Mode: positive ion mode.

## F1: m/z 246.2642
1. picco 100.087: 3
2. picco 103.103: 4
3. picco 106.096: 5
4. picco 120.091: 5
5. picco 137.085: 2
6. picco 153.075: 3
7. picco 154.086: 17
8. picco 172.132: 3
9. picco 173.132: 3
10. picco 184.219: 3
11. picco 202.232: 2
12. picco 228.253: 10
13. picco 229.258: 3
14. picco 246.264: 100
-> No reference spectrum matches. No formula scored well. Mass differences fit H2O to 228.253. Observed at 556 s.

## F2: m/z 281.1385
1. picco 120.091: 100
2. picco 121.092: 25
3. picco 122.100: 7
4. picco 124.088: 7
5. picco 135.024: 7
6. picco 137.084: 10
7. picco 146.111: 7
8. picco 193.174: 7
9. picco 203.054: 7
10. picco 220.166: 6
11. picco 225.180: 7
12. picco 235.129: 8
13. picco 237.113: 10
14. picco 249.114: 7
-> Best ion formula, uncertain: C15H21O5+. Some main peaks are unassigned, so the spectrum may be mixed. Observed at 538 s.

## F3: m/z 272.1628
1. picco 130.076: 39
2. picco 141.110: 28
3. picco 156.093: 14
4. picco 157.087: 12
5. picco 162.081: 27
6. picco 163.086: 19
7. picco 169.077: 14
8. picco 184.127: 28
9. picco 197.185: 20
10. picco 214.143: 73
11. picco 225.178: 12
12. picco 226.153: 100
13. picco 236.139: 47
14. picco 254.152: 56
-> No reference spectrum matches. Tentative formulas, best first: C12H22N3O4+ (64% of fragment height). Mass differences fit H2O to 254.152, 2 H2O to 236.139. Observed at 530 s.

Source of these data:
Organism listed for the study: Colostethus panamansis
Acquired on: maXis
Medium: R2A broth
Extract: ethyl acetate
Setting: dorsal skin
Study: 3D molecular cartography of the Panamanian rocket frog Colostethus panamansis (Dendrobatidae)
